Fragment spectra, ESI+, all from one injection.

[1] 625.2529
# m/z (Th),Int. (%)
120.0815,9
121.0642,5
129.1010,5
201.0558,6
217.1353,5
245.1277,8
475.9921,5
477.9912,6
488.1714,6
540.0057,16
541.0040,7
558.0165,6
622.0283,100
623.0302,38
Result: Ion formula probably C36H37N2O8+. Much of the strong signal is not assigned to this ion. Observed at 6.3 min.

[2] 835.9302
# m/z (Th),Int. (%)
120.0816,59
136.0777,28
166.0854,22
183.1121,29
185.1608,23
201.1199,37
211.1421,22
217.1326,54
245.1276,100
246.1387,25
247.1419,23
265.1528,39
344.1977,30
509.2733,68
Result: Unassigned. Observed at 6.3 min.

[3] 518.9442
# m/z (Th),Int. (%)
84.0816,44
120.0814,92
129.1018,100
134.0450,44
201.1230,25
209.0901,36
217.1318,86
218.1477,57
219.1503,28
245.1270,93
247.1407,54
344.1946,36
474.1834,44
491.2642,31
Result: By mass alone: 84.0816 C5H10N+. Observed at 6.1 min.

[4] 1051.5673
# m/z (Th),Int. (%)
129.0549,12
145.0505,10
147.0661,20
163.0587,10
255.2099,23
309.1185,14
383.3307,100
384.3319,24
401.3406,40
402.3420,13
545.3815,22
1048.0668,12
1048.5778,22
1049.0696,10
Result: Ion C51H87O22+, likely [M+H]+ of C51H86O22; structure open. Class: Steroids and steroid derivatives. Observed at 6.1 min.
Peaks: 129.0549 = C6H9O3+; 145.0505 = C6H9O4+; 147.0661 = C6H11O4+; 163.0587 = C6H11O5+; 255.2099 = C19H27+; 309.1185 = C12H21O9+; 383.3307 = C27H43O+; 401.3406 = C27H45O2+

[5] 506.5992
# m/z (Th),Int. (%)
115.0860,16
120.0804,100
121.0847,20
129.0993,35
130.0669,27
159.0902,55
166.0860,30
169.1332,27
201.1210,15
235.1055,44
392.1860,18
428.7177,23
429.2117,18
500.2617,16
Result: By mass alone: 115.0860 C5H11N2O+. Observed at 5.7 min.

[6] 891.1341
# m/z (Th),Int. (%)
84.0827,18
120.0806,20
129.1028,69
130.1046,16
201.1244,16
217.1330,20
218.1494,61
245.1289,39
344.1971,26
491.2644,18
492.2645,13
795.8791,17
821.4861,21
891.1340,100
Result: Unassigned. Observed at 6.2 min.

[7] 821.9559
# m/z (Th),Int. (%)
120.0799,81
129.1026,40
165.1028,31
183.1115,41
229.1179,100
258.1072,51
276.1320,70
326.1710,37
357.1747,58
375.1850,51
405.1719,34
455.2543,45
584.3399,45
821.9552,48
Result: No annotation. Observed at 6.3 min.

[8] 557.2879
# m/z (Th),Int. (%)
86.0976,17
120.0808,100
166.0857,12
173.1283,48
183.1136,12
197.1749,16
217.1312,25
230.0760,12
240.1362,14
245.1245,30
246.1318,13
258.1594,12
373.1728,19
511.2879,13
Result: By mass alone: 86.0976 C5H12N+. Observed at 6.2 min.

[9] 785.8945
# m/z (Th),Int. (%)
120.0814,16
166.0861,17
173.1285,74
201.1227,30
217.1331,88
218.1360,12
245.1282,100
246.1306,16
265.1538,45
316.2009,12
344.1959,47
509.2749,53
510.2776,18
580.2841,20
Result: No annotation. Observed at 6.2 min.

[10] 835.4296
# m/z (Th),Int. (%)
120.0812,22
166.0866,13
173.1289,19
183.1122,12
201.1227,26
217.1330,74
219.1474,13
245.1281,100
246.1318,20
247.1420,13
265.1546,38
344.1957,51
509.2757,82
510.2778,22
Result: Not annotated. Observed at 6.2 min.

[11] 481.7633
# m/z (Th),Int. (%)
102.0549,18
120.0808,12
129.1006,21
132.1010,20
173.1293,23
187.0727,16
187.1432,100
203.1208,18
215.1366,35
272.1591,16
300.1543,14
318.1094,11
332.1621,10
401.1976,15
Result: By mass alone: 102.0549 C4H8NO2+. Observed at 5.8 min.

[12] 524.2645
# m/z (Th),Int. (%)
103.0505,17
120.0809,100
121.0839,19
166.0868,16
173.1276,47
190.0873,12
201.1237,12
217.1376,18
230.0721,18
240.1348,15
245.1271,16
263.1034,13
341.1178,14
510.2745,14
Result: Unassigned. Observed at 6.2 min.

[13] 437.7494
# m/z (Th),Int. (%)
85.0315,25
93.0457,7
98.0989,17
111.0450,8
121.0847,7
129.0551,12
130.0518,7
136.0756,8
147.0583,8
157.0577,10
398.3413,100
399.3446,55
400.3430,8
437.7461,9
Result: By mass alone: 121.0847 C5H13O3+, 111.0450 C6H7O2+. Observed at 5.9 min.

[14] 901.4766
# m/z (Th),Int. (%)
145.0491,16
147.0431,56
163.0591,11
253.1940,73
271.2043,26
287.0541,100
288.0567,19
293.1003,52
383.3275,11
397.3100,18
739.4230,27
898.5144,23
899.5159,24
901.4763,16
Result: Ion formula probably C45H73O18+. Observed at 5.8 min.
Peaks: 145.0491 = C6H9O4+; 147.0431 = C9H7O2+; 163.0591 = C6H11O5+; 253.1940 = C19H25+; 271.2043 = C19H27O+; 287.0541 = C15H11O6+; 293.1003 = C15H17O6+; 383.3275 = C27H43O+; 397.3100 = C27H41O2+; 739.4230 = C39H63O13+; 901.4763 = C45H73O18+ (precursor)

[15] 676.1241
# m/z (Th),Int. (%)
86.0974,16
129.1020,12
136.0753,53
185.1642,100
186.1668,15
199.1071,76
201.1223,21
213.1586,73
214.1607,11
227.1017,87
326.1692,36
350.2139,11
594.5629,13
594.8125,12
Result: By mass alone: 86.0974 C5H12N+. Observed at 5.7 min.

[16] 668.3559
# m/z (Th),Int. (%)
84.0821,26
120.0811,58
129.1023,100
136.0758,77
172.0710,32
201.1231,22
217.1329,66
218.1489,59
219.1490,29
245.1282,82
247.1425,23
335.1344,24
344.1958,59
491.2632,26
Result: By mass alone: 84.0821 C5H10N+. Observed at 6.1 min.

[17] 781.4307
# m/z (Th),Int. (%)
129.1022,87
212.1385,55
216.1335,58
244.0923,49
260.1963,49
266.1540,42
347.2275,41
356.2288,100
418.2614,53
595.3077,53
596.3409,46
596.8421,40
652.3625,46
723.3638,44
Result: No confident match or formula. Observed at 6.3 min.

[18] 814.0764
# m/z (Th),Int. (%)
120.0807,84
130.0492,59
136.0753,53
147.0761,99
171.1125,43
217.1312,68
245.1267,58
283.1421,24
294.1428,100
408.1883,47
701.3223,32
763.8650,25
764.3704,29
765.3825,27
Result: No confident match or formula. Observed at 5.7 min.

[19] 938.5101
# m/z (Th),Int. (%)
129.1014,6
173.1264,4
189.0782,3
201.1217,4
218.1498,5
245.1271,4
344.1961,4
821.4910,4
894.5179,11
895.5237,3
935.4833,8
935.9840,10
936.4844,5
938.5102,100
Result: Ion formula probably C48H76NO17+. Observed at 6.1 min.

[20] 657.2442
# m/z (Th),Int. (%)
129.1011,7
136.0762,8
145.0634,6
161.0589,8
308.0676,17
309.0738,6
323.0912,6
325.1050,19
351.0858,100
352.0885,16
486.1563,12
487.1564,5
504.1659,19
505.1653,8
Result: Ion formula probably C36H37N2O10+. Observed at 6.0 min.
Peaks: 136.0762 = C8H10NO+; 145.0634 = C10H9O+; 161.0589 = C10H9O2+; 323.0912 = C19H15O5+; 351.0858 = C20H15O6+; 486.1563 = C28H24NO7+; 487.1564 = C25H27O10+; 504.1659 = C28H26NO8+; 505.1653 = C32H25O6+

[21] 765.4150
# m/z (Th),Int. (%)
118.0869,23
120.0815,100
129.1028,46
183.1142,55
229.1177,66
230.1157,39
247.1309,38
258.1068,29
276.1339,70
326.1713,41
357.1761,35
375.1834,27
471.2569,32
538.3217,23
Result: By mass alone: 118.0869 C5H12NO2+. Observed at 6.3 min.

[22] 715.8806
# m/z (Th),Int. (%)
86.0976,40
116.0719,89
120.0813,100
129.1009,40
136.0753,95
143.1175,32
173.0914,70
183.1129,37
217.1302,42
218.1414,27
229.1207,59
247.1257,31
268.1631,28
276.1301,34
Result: By mass alone: 116.0719 C5H10NO2+, 86.0976 C5H12N+. Observed at 6.2 min.

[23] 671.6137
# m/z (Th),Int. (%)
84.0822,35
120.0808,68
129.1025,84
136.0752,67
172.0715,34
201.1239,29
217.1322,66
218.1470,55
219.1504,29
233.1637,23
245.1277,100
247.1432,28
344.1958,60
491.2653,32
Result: By mass alone: 84.0822 C5H10N+. Observed at 6.1 min.

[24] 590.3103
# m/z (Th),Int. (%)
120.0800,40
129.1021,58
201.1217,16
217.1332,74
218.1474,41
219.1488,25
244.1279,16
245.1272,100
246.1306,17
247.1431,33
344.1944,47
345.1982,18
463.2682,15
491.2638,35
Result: Unassigned. Observed at 6.0 min.

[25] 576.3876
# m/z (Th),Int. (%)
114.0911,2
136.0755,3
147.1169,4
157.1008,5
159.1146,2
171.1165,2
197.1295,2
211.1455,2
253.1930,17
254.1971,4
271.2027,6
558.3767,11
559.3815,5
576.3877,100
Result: Tentatively 3beta-{O-glucopyranosyloxy}-22alphaN-spirosol-5-ene, CC1CCC2(NC1)OC1CC3C4CC=C5CC(OC6OC(CO)C(O)C(O)C6O)CCC5(C)C4CCC3(C)C1C2C or a related isomer (C33H53NO7, [M+H]+). Class: Steroids and steroid derivatives. Observed at 5.7 min.
Possible structures for C33H53NO7 [M+H]+ (probability): 3beta-{O-glucopyranosyloxy}-22alphaN-spirosol-5-ene, CC1CCC2(NC1)OC1CC3C4CC=C5CC(OC6OC(CO)C(O)C(O)C6O)CCC5(C)C4CCC3(C)C1C2C 54%; other 46%
Peaks: 114.0911 = C6H12NO+; 136.0755 = C8H10NO+; 147.1169 = C11H15+; 157.1008 = C12H13+; 171.1165 = C13H15+; 253.1930 = C19H25+; 558.3767 = C33H52NO6+ (loss of H2O); 576.3877 = C33H54NO7+ (precursor)

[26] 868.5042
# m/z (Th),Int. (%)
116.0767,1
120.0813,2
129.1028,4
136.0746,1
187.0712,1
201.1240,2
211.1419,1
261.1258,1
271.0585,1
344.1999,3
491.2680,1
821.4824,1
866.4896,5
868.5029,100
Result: Unknown. Observed at 6.0 min.

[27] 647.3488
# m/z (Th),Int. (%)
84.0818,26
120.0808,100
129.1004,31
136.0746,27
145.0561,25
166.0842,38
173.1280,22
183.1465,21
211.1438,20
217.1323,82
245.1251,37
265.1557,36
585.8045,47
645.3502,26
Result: By mass alone: 84.0818 C5H10N+. Observed at 6.1 min.

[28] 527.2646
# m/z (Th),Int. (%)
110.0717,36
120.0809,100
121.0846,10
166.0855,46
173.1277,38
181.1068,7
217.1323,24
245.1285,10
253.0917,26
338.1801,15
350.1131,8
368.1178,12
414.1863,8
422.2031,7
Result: No confident match or formula. Observed at 6.0 min.

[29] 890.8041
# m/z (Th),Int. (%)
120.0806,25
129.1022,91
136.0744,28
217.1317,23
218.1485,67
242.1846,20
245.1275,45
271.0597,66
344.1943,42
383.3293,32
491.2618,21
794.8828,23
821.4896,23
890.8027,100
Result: Not annotated. Observed at 6.1 min.

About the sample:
Organism or sample type: Solanum tuberosum
Mass spectrometer: maXis Impact
Treatment: Baked
Method: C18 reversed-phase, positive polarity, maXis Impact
Flesh color: Red
Material: potato tuber
Strain: Mountain Rose
Title: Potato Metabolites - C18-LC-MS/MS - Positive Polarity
Tags: Potato metabolites
Repository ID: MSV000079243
